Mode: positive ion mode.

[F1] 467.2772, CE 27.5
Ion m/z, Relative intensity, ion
449.2672, 14, C22H42O7P+ (H2O lost)
313.2738, 100, C19H37O3+
155.0105, 50, C3H8O5P+
98.9847, 54, H4O4P+
95.0861, 23, C7H11+
85.1019, 13, C6H13+
81.0706, 19, C6H9+
71.0864, 29, C5H11+
67.0551, 14, C5H7+
57.0708, 40, C4H9+
-> Best ion formula, uncertain: C22H44O8P+. Likely class: Glycerophospholipids. (p = 0.68).

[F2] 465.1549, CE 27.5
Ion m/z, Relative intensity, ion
139.0389, 2, 
131.0493, 100, C9H7O+
127.0392, 3, 
109.0289, 44, C6H5O2+
103.0547, 46, C8H7+
97.0290, 10, C5H5O2+
81.0342, 15, C5H5O+
53.0395, 4, C4H5+
-> Best ion formula, uncertain: C26H25O8+. (p = 0.86).

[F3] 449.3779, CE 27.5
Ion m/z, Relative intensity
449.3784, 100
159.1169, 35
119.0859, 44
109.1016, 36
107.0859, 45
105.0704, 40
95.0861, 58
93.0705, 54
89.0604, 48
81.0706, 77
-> By mass alone: 159.1169 C12H15+, 119.0859 C9H11+, 109.1016 C8H13+, 107.0859 C8H11+, 105.0704 C8H9+, 95.0861 C7H11+, 93.0705 C7H9+, 89.0604 C4H9O2+, 81.0706 C6H9+. Commonly read as 89.0604 (polyethylene glycol unit), though other structures fit.

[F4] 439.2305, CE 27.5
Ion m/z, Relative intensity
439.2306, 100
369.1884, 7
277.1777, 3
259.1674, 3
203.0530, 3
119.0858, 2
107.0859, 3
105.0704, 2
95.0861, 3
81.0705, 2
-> Mass differences fit C6H10O5 to 277.1777, C6H12O6 to 259.1674. By mass alone: 119.0858 C9H11+, 107.0859 C8H11+, 105.0704 C8H9+, 95.0861 C7H11+, 81.0705 C6H9+.

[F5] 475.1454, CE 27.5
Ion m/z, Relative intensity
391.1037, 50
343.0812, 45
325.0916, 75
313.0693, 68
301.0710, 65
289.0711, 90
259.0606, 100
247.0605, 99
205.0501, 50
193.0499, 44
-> Unknown.

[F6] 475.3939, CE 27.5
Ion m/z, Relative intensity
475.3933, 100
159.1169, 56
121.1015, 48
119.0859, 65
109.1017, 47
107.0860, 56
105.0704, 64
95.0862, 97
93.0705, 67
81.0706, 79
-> Formula candidates: C34H51O+ 0.88. If C34H51O+: main product ions: 159.1169 C12H15+, 121.1015 C9H13+, 119.0859 C9H11+, 109.1017 C8H13+, 107.0860 C8H11+, 105.0704 C8H9+, 95.0862 C7H11+, 93.0705 C7H9+, 81.0706 C6H9+.

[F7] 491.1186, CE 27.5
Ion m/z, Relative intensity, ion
287.0553, 100, C15H11O6+
187.0593, 11, 
169.0494, 11, C8H9O4+
145.0494, 13, C6H9O4+
127.0393, 52, C6H7O3+
109.0289, 80, C6H5O2+
97.0290, 36, C5H5O2+
85.0291, 39, C4H5O2+
81.0340, 12, C5H5O+
69.0344, 33, C4H5O+
-> Likely kaempferol-O-acetylhexoside, CC(=O)OCC1OC(Oc2c(-c3ccc(O)cc3)oc3cc(O)cc(O)c3c2=O)C(O)C(O)C1O or a close isomer (C23H22O12, [M+H]+). Likely class: Flavonoids. (p = 0.87).
Candidates for C23H22O12 [M+H]+, with the chance of each: 0.20 kaempferol-O-acetylhexoside, CC(=O)OCC1OC(Oc2c(-c3ccc(O)cc3)oc3cc(O)cc(O)c3c2=O)C(O)C(O)C1O | 0.80 something else

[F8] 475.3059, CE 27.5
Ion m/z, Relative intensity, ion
339.2894, 27, C21H39O3+
194.1153, 65, 
177.0547, 100, C10H9O3+
155.0105, 33, 
145.0285, 56, C9H5O2+
137.0000, 30, 
117.0339, 24, C8H5O+
98.9847, 39, 
81.0706, 16, C6H9+
57.0344, 24, C3H5O+
-> [M+H]+ of C28H42O6; a weak lead is COc1cc(C=CC(=O)OCCCCCCCCC=CCCCCCCCC(=O)O)ccc1O or something close to it. (p = 0.51).
Candidates for C28H42O6 [M+H]+, with the chance of each: 0.15 COC(=O)C=CCCCCCCCCCCCCCCOC(=O)C=Cc1ccc(O)c(OC)c1 | 0.14 CCCCCCC(CC=CCCCCCCCC(=O)O)OC(=O)C=Cc1ccc(O)c(OC)c1 | 0.14 COc1cc(C=CC(=O)OCCCCCCCCC=CCCCCCCCC(=O)O)ccc1O | 0.57 something else

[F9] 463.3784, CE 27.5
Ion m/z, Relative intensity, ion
177.0912, 100, C11H13O2+
137.0597, 55, C8H9O2+
127.0395, 51, C6H7O3+
125.0601, 96, C7H9O2+
95.0860, 55, C7H11+
83.0863, 70, C6H11+
81.0706, 61, C6H9+
71.0864, 52, C5H11+
69.0708, 90, C5H9+
57.0709, 52, C4H9+
-> C29H51O4+; most likely C29H50O4 as [M+H]+. No structure assigned. (p = 0.84).
Candidates for C29H50O4 [M+H]+, with the chance of each: 0.12 CC1=C(C)C(=O)C2(CCC(C)(O)CCCC(C)CCCC(C)CCCC(C)C)OC2(C)C1=O | 0.08 Alpha-Tocospiro A, CC(=O)C1(O)C(C)=C(C)C(=O)C12CCC(C)(CCCC(C)CCCC(C)CCCC(C)C)O2 | 0.08 CC1=C(CCC(C)(O)CCCC(C)CCCC(C)CCCC(C)C)C(=O)C2(C)OC2(C)C1=O | 0.06 CC(=O)C12OC(C)(CCCC(C)CCCC(C)CCCC(C)C)CCC1(O)C(=O)C(C)=C2C | 0.04 CC1=C(C)C(=O)C2(CCC(C)(CCCC(C)CCCC(C)CCCC(C)C)O2)C(C)(O)C1=O | 0.62 something else

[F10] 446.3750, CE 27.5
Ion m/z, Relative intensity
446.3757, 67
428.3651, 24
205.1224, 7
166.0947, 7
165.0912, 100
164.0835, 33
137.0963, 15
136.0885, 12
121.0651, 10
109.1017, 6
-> Mass differences fit H2O to 428.3651. Formula candidates: C27H48N3O2+ 0.83. If right, neutral C27H47N3O2, [M+H]+. If C27H48N3O2+: fragment formulas: 428.3651 C27H46N3O+, 205.1224 C13H17O2+, 165.0912 C10H13O2+, 137.0963 C9H13O+, 121.0651 C8H9O+, 109.1017 C8H13+.

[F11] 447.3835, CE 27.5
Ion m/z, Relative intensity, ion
447.3845, 100, C29H51O3+ (precursor)
181.0859, 13, C10H13O3+
167.0705, 12, C9H11O3+
139.0755, 51, C8H11O2+
135.0807, 9, C9H11O+
121.0651, 21, C8H9O+
93.0704, 11, C7H9+
83.0499, 32, C5H7O+
69.0708, 10, C5H9+
55.0552, 15, C4H7+
-> C29H51O3+; most likely C29H50O3 as [M+H]+. No structure assigned. (p = 0.85).
Candidates for C29H50O3 [M+H]+, with the chance of each: 0.11 CC1=C(C)C(=O)C2(CCC(C)CCCC(C)CCCC(C)CCCC(C)C)OC2(C)C1=O | 0.08 Tocopherylquinone, CC1=C(C)C(=O)C(CCC(C)(O)CCCC(C)CCCC(C)CCCC(C)C)=C(C)C1=O | 0.05 CC1=C(C)C2=C(CCC(C)(CCCC(C)CCCC(C)CCCC(C)C)O2)C(C)(O)C1=O | 0.76 something else

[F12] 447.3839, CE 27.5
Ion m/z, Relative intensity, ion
181.0497, 100, 
165.0914, 44, C10H13O2+
151.0756, 35, C9H11O2+
139.0755, 67, C8H11O2+
139.0392, 55, C7H7O3+
137.0599, 71, C8H9O2+
83.0863, 33, C6H11+
81.0706, 34, C6H9+
69.0706, 40, C5H9+
57.0708, 52, C4H9+
-> Best ion formula, uncertain: C29H51O3+. (p = 0.86).

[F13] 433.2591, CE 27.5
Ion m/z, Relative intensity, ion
251.2007, 17, C16H27O2+
165.0549, 17, C9H9O3+
147.0442, 100, C9H7O2+
119.0494, 35, C8H7O+
109.1016, 25, C8H13+
98.9848, 44, 
95.0861, 50, C7H11+
91.0549, 22, C7H7+
81.0707, 45, C6H9+
67.0551, 45, C5H7+
-> C25H37O6+; most likely C25H36O6 as [M+H]+. No structure assigned. (p = 0.84).

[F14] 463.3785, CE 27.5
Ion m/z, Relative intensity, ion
463.3816, 100, C29H51O4+ (precursor)
403.3579, 49, C27H47O2+ (C2H4O2 lost)
177.0912, 62, C11H13O2+
139.0755, 45, C8H11O2+
95.0861, 56, C7H11+
93.0705, 56, C7H9+
81.0706, 43, C6H9+
71.0864, 49, C5H11+
69.0708, 52, C5H9+
57.0708, 71, C4H9+
-> C29H51O4+; most likely C29H50O4 as [M+H]+. No structure assigned. (p = 0.84).
Candidates for C29H50O4 [M+H]+, with the chance of each: 0.21 CC(=O)C12OC(C)(CCCC(C)CCCC(C)CCCC(C)C)CCC1(O)C(=O)C(C)=C2C | 0.17 Alpha-Tocospiro A, CC(=O)C1(O)C(C)=C(C)C(=O)C12CCC(C)(CCCC(C)CCCC(C)CCCC(C)C)O2 | 0.09 CC1=C(C)C(=O)C2(CCC(C)(O)CCCC(C)CCCC(C)CCCC(C)C)OC2(C)C1=O | 0.06 CC1=C(CCC(C)(O)CCCC(C)CCCC(C)CCCC(C)C)C(=O)C2(C)OC2(C)C1=O | 0.47 something else

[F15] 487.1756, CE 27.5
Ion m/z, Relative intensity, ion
487.1754, 100, C29H27O7+ (precursor)
469.1652, 58, C29H25O6+ (H2O lost)
451.1549, 27, C29H23O5+ (2 H2O lost)
443.1860, 25, C28H27O5+ (CO2 lost)
441.1701, 60, C28H25O5+ (CH2O2 lost)
415.1897, 28, 
267.1020, 30, C17H15O3+
205.0865, 55, C12H13O3+
177.0913, 88, C11H13O2+
151.0756, 46, C9H11O2+
-> Best ion formula, uncertain: C29H27O7+. (p = 0.79).

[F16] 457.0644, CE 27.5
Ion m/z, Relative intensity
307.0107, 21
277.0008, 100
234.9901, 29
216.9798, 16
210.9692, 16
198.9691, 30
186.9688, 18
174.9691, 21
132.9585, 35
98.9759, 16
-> Reads as inorganic or metal-containing ion. (p = 0.80).

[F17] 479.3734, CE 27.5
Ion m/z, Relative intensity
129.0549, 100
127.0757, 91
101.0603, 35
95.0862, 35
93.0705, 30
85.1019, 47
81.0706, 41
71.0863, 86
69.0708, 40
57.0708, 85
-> By mass alone: 129.0549 C6H9O3+, 127.0757 C7H11O2+, 101.0603 C5H9O2+, 95.0862 C7H11+, 93.0705 C7H9+, 85.1019 C6H13+.

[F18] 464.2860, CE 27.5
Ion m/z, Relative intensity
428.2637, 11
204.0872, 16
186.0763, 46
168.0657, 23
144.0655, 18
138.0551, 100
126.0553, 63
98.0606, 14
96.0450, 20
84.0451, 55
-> By mass alone: 168.0657 C8H10NO3+, 144.0655 C6H10NO3+, 138.0551 C7H8NO2+, 126.0553 C6H8NO2+, 98.0606 C5H8NO+, 96.0450 C5H6NO+, 84.0451 C4H6NO+. Commonly read as 84.0451 (glutamate or glutamine fragment), though other structures fit.

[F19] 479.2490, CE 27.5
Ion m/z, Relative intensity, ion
317.0659, 100, 
302.0424, 14, 
153.1275, 69, C10H17O+
153.0185, 9, C7H5O4+
135.1171, 12, C10H15+
97.0289, 6, C5H5O2+
93.0707, 6, C7H9+
85.0291, 32, C4H5O2+
81.0706, 14, C6H9+
71.0500, 21, C4H7O+
-> Ion formula C22H39O11+; adduct and structure open. (p = 0.94).

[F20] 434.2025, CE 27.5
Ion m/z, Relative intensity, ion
255.1230, 48, C13H19O5+
181.0860, 37, C10H13O3+
163.0756, 59, C10H11O2+
137.0596, 17, C8H9O2+
131.0494, 100, C9H7O+
123.0445, 17, C7H7O2+
119.0497, 18, C8H7O+
107.0496, 18, C7H7O+
103.0548, 27, C8H7+
85.0292, 18, C4H5O2+
-> [M+NH4]+ of C19H28O10; a weak lead is COc1cc(C=CCO)ccc1OC(CO)COC1OC(CO)C(O)C(O)C1O or something close to it. (p = 0.52).
Candidates for C19H28O10 [M+NH4]+, with the chance of each: 0.28 COc1cc(C=CCO)ccc1OC(CO)COC1OC(CO)C(O)C(O)C1O | 0.13 COc1cc(C=CCOC(CO)COC2OC(CO)C(O)C(O)C2O)ccc1O | 0.59 something else

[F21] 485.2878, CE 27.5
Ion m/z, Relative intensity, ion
313.2738, 100, C19H37O3+
155.0108, 12, C3H8O5P+
133.1014, 33, C10H13+
98.9846, 20, H4O4P+
95.0861, 11, C7H11+
91.0547, 12, C7H7+
85.1018, 11, C6H13+
81.0705, 12, C6H9+
71.0864, 15, C5H11+
57.0708, 28, C4H9+
-> Tentatively the lipid LPG 16:0 (C22H45O9P, [M+H]+). (p = 0.65).

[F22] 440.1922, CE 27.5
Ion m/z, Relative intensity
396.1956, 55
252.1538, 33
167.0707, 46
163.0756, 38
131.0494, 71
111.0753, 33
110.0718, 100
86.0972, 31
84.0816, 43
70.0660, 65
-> By mass alone: 167.0707 C9H11O3+, 110.0718 C5H8N3+, 86.0972 C5H12N+. Commonly read as 110.0718 (histidine immonium), 86.0972 (leucine or isoleucine immonium), though other structures fit.

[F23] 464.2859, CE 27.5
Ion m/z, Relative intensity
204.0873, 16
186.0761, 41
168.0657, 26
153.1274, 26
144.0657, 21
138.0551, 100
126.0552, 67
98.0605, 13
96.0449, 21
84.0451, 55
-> By mass alone: 168.0657 C8H10NO3+, 153.1274 C10H17O+, 144.0657 C6H10NO3+, 138.0551 C7H8NO2+, 126.0552 C6H8NO2+, 98.0605 C5H8NO+, 96.0449 C5H6NO+, 84.0451 C4H6NO+. Commonly read as 84.0451 (glutamate or glutamine fragment), though other structures fit.

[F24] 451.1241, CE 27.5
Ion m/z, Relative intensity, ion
313.0703, 14, 
297.0602, 12, 
219.0291, 20, C11H7O5+
205.0498, 10, C11H9O4+
195.0290, 19, C9H7O5+
177.0183, 9, C9H5O4+
165.0184, 15, C8H5O4+
163.0393, 24, C9H7O3+
153.0184, 9, C7H5O4+
121.0288, 100, C7H5O2+
-> Tentatively 6C-glucosyl-2-hydroxynaringenin, O=C(CC(=O)c1c(O)cc(O)c(C2OC(CO)C(O)C(O)C2O)c1O)c1ccc(O)cc1 (C21H22O11, [M+H]+). (p = 0.54).
Candidates for C21H22O11 [M+H]+, with the chance of each: 0.54 6C-glucosyl-2-hydroxynaringenin, O=C(CC(=O)c1c(O)cc(O)c(C2OC(CO)C(O)C(O)C2O)c1O)c1ccc(O)cc1 | 0.05 O=C1CC(O)(c2ccc(O)cc2)Oc2c1c(O)cc(O)c2C1OC(CO)C(O)C(O)C1O | 0.41 something else

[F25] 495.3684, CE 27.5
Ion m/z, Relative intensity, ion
335.2583, 54, C21H35O3+
261.2216, 78, C18H29O+
217.1436, 74, C11H21O4+
107.0860, 59, C8H11+
95.0861, 77, C7H11+
93.0704, 56, C7H9+
81.0706, 96, C6H9+
79.0550, 85, C6H7+
67.0551, 92, C5H7+
55.0551, 100, C4H7+
-> Best ion formula, uncertain: C29H51O6+.

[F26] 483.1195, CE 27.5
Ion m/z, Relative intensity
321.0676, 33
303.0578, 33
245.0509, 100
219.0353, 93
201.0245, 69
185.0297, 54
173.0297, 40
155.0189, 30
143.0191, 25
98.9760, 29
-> Mass differences fit C6H10O5 to 321.0676, C6H12O6 to 303.0578.

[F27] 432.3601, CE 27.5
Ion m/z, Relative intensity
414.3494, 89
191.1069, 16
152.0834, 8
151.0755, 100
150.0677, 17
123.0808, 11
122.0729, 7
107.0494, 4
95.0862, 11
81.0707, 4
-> Mass differences fit H2O to 414.3494. Formula candidates: C26H46N3O2+ 0.54. If right, neutral C26H45N3O2, [M+H]+. If C26H46N3O2+: fragment formulas: 414.3494 C26H44N3O+, 191.1069 C12H15O2+, 151.0755 C9H11O2+, 123.0808 C8H11O+, 107.0494 C7H7O+, 95.0862 C7H11+, 81.0707 C6H9+.

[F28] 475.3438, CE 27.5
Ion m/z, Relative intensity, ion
475.3425, 100, C29H47O5+ (precursor)
119.0859, 30, C9H11+
105.0704, 34, C8H9+
95.0862, 69, C7H11+
93.0705, 34, C7H9+
91.0549, 27, C7H7+
81.0706, 36, C6H9+
79.0550, 28, C6H7+
67.0551, 45, C5H7+
55.0552, 25, C4H7+
-> Best ion formula, uncertain: C29H47O5+. (p = 0.65).

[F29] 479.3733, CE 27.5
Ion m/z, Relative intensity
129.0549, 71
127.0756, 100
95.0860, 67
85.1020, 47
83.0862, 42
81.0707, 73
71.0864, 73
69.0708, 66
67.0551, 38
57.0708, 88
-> By mass alone: 129.0549 C6H9O3+, 127.0756 C7H11O2+, 95.0860 C7H11+, 83.0862 C6H11+.

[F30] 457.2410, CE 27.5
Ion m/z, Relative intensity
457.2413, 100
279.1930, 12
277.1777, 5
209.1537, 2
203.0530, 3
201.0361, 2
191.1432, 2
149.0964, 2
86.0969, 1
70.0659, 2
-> Mass differences fit C6H12O6 to 277.1777. By mass alone: 149.0964 C10H13O+, 86.0969 C5H12N+.

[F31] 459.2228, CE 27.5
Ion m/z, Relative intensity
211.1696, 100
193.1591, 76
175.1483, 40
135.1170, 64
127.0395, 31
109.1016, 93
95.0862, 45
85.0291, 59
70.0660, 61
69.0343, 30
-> Mass differences fit C12H20O10 to 135.1170. By mass alone: 135.1170 C10H15+, 127.0395 C6H7O3+, 109.1016 C8H13+, 95.0862 C7H11+, 85.0291 C4H5O2+.

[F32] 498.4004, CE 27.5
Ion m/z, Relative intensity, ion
481.3729, 11, 
327.2009, 9, 
243.2318, 8, C15H31O2+
177.1124, 18, C8H17O4+
133.0861, 52, C6H13O3+
89.0603, 100, C4H9O2+
85.1018, 21, C6H13+
73.0655, 7, C4H9O+
71.0864, 28, C5H11+
57.0708, 37, C4H9+
-> [M+NH4]+ of C25H52O8; a weak lead is CCCCCCCCCCCOCCOCCOCCOCCOCCOCCOCCO or something close to it. Likely class: Organooxygen compounds. (p = 0.52).
Candidates for C25H52O8 [M+NH4]+, with the chance of each: 0.30 CCCCCCCCCCOCC(C)OCCOCCOCCOCCOCCOCCO | 0.12 CCCCCCCCCCCOCCOCCOCCOCCOCCOCCOCCO | 0.58 something else

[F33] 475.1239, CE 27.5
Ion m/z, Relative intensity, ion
475.1238, 100, C23H23O11+ (precursor)
457.1129, 10, C23H21O10+ (H2O lost)
415.1023, 12, C21H19O9+ (C2H4O2 lost)
397.0921, 8, C21H17O8+ (C2H6O3 lost)
355.0813, 32, C19H15O7+
313.0706, 79, C17H13O6+
295.0602, 24, C17H11O5+
284.0678, 27, C16H12O5+•
283.0601, 40, C16H11O5+
121.0287, 11, C7H5O2+
-> [M+H]+ of C23H22O11; a weak lead is CC(=O)OCC1OC(c2c(O)cc(O)c3c(=O)cc(-c4ccc(O)cc4)oc23)C(O)C(O)C1O or something close to it. (p = 0.51).
Candidates for C23H22O11 [M+H]+, with the chance of each: 0.13 CC(=O)OCC1OC(c2c(O)cc(O)c3c(=O)cc(-c4ccc(O)cc4)oc23)C(O)C(O)C1O | 0.87 something else

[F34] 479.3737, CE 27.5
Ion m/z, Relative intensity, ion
461.3635, 52, C29H49O4+ (H2O lost)
177.0912, 100, C11H13O2+
139.0754, 61, C8H11O2+
137.0601, 49, C8H9O2+
95.0861, 62, C7H11+
83.0862, 47, C6H11+
81.0706, 74, C6H9+
69.0707, 68, C5H9+
67.0551, 41, C5H7+
55.0552, 45, C4H7+
-> C29H51O5+; most likely C29H50O5 as [M+H]+. No structure assigned. Likely class: Prenol lipids. (p = 0.82).

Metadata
Organism listed for the study: Arundina graminifolia
Instrument: Q Exactive
Project: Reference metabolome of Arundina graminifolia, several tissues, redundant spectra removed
